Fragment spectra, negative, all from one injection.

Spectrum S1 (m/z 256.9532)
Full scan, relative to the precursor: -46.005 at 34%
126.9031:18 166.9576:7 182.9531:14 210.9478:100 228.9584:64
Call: Reads as inorganic or metal-containing ion. (p = 0.80). Observed at 468 s. CE 25.

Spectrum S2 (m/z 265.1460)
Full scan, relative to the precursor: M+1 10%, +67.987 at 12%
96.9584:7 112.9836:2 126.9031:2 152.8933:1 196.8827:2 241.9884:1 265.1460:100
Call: Reads as inorganic or metal-containing ion. (p = 0.80). Observed at 473 s. CE 25.

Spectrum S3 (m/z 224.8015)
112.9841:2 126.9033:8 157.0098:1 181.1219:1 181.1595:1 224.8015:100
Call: Reads as inorganic or metal-containing ion. (p = 0.80). Observed at 478 s. CE 25.

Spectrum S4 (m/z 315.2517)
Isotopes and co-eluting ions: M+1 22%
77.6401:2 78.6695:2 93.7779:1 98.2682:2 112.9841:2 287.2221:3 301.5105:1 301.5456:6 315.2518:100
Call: Ion formula C18H35O4-; adduct and structure open. A better scan would help confirm this. Observed at 479 s. CE 25.

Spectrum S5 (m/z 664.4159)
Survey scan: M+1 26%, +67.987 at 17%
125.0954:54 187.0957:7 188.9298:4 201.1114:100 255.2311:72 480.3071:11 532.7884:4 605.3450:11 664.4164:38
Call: Ion C33H63NO10P-, likely [M-H]- of C33H64NO10P; structure open. Likely class: Glycerophospholipids. (p = 0.99). Observed at 485 s. CE 25.
Assigned peaks: 125.0954 = C8H13O-; 187.0957 = C9H15O4-; 201.1114 = C10H17O4-; 255.2311 = C16H31O2-; 480.3071 = C23H47NO7P-; 664.4164 = C33H63NO10P- precursor

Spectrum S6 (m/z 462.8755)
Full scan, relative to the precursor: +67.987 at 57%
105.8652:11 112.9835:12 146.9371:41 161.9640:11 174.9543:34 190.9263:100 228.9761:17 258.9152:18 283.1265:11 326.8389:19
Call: Reads as inorganic or metal-containing ion. (p = 0.80). Observed at 486 s. CE 25.

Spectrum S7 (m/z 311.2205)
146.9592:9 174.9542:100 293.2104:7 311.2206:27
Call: Tentative composition C18H31O4-. Much of the strong signal is not assigned to this ion. The spectrum may be mixed. Observed at 486 s. CE 25.

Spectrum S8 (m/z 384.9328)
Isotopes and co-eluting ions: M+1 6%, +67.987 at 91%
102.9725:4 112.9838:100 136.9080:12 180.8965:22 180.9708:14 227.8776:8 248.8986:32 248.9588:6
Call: Reads as inorganic or metal-containing ion. (p = 0.80). Observed at 487 s. CE 25.

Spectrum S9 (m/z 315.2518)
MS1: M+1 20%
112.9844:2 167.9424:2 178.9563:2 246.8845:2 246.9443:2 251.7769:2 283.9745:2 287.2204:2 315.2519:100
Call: Ion formula C18H35O4-; adduct and structure open. A better scan would help confirm this. Observed at 487 s. CE 25.

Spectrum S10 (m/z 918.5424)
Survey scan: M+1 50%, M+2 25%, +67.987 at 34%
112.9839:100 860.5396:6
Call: Tentative composition C48H82NNaO12P-. Another ion of the same compound would help confirm this. (p = 0.89). Observed at 488 s. CE 25.
Assigned peaks: 112.9839 = C2H2NaO4-; 860.5396 = C48H79NO10P-

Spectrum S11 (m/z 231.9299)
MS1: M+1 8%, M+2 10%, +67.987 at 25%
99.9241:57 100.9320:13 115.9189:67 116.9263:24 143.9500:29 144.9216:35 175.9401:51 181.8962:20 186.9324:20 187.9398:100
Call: Reads as inorganic or metal-containing ion. (p = 0.80). Observed at 490 s. CE 25.

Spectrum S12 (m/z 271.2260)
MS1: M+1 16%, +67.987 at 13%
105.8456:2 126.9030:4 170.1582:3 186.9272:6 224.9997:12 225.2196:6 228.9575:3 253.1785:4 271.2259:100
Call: Ion formula C16H31O3-; adduct and structure open. A better scan would help confirm this. Observed at 492 s. CE 25.

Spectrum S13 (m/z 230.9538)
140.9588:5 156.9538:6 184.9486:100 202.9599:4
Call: Reads as inorganic or metal-containing ion. (p = 0.80). Observed at 493 s. CE 25.

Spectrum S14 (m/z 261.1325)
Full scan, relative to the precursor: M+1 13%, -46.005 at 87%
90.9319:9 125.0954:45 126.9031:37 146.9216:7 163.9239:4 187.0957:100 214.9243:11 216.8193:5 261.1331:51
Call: Ion formula C12H21O6-; adduct and structure open. Likely class: Hydroxy acids and derivatives. A better scan would help confirm this. (p = 0.96). Observed at 495 s. CE 25.
Assigned peaks: 125.0954 = C8H13O-; 187.0957 = C9H15O4-; 261.1331 = C12H21O6- precursor

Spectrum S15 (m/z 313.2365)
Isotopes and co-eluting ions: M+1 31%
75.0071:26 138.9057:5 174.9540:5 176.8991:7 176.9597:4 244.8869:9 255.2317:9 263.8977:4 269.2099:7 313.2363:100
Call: Tentative composition C18H33O4-. Observed at 496 s. CE 25.

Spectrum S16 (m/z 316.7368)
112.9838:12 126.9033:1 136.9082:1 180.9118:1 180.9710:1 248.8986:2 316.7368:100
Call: Reads as inorganic or metal-containing ion. (p = 0.80). Observed at 497 s. CE 25.

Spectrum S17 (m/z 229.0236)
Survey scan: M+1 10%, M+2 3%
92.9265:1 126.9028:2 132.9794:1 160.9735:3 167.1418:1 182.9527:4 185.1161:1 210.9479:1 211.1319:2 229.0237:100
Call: Reads as inorganic or metal-containing ion. (p = 0.80). Observed at 499 s. CE 25.

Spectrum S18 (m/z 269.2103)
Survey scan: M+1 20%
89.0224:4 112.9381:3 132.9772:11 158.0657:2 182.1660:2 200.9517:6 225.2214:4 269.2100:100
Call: Ion formula C16H29O3-; adduct and structure open. A better scan would help confirm this. Observed at 500 s. CE 25.

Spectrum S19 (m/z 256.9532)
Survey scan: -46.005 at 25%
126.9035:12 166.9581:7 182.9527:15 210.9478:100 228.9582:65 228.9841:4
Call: Reads as inorganic or metal-containing ion. (p = 0.80). Observed at 502 s. CE 25.

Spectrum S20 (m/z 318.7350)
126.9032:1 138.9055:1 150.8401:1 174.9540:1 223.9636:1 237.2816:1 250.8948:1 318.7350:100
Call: Reads as inorganic or metal-containing ion. (p = 0.80). Observed at 506 s. CE 25.

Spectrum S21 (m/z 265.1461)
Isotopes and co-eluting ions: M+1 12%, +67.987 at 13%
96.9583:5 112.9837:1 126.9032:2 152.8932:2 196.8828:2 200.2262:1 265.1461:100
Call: Reads as inorganic or metal-containing ion. (p = 0.80). Observed at 507 s. CE 25.

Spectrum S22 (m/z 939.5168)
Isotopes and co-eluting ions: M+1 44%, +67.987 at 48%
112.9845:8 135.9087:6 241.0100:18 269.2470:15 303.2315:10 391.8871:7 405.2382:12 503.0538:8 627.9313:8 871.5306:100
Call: Tentative composition C47H81NaO15P-. Another ion of the same compound would help confirm this. Observed at 508 s. CE 25.

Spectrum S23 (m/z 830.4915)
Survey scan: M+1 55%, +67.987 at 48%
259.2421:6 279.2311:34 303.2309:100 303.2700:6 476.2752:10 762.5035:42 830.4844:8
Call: Tentatively the lipid PE 38:6 (C43H74NO8P, [M-H+HCOONa]-). Another ion of the same compound would help confirm this. (p = 0.67). Observed at 510 s. CE 25.
Assigned peaks: 279.2311 = C18H31O2-; 303.2309 = C20H31O2-; 762.5035 = C43H73NO8P-; 830.4844 = C44H74NNaO10P- precursor

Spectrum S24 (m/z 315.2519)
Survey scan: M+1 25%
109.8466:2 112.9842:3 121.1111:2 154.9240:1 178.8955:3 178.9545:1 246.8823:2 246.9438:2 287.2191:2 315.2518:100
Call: Ion formula C18H35O4-; adduct and structure open. A better scan would help confirm this. Observed at 511 s. CE 25.

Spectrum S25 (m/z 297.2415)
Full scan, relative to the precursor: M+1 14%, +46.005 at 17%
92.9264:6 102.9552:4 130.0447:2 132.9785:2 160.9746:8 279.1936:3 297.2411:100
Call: Reads as inorganic or metal-containing ion. (p = 0.80). Observed at 511 s. CE 25.

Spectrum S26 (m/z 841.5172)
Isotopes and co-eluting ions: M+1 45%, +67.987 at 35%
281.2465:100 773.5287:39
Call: Tentative composition C43H79NaO12P-. Observed at 512 s. CE 25.
Assigned peaks: 281.2465 = C18H33O2-; 773.5287 = C42H78O10P-

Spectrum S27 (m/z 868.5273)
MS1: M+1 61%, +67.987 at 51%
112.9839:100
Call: Tentative composition C44H80NNaO12P-. Another ion of the same compound would help confirm this. (p = 0.56). Observed at 514 s. CE 25.
Assigned peaks: 112.9839 = C2H2NaO4-

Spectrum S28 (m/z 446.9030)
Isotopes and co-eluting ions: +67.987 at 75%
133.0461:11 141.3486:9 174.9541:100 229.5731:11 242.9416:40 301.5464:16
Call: Reads as inorganic or metal-containing ion. A better scan would help confirm this. (p = 0.78). Observed at 518 s. CE 25.

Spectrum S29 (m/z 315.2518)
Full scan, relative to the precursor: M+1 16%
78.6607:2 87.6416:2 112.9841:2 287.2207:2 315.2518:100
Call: Ion formula C18H35O4-; adduct and structure open. A better scan would help confirm this. Observed at 518 s. CE 25.

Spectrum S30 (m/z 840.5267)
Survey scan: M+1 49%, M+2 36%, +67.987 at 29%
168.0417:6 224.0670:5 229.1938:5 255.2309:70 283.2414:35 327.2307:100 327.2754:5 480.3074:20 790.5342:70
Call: Tentative composition C46H80ClNO8P-. (p = 0.65). Observed at 522 s. CE 25.
Assigned peaks: 229.1938 = C17H25-; 255.2309 = C16H31O2-; 283.2414 = C21H31-; 327.2307 = C22H31O2-

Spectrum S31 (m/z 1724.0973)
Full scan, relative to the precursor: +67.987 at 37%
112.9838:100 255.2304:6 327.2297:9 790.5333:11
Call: Tentative composition C90H165O26P2-. Another ion of the same compound would help confirm this. Much of the strong signal is not assigned to this ion. Observed at 522 s. CE 25.

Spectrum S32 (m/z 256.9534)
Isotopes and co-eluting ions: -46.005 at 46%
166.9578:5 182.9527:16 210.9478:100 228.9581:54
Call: Reads as inorganic or metal-containing ion. (p = 0.80). Observed at 523 s. CE 25.

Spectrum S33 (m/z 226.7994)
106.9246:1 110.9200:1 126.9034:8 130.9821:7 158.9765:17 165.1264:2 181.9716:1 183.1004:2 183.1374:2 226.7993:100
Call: Reads as inorganic or metal-containing ion. (p = 0.80). Observed at 524 s. CE 25.

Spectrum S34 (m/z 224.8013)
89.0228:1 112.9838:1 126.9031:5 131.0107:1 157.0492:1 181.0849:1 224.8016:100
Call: Reads as inorganic or metal-containing ion. A better scan would help confirm this. (p = 0.78). Observed at 525 s. CE 25.

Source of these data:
Source: Mus musculus
MS platform: Thermo Q Exactive Plus Orbitrap
Time: 16 weeks
Method: negative mode, reversed phase C18
Material: liver
Genotype: LBP overexpression knock-in (LBP KI/KI)
Treatment: high-fat diet
This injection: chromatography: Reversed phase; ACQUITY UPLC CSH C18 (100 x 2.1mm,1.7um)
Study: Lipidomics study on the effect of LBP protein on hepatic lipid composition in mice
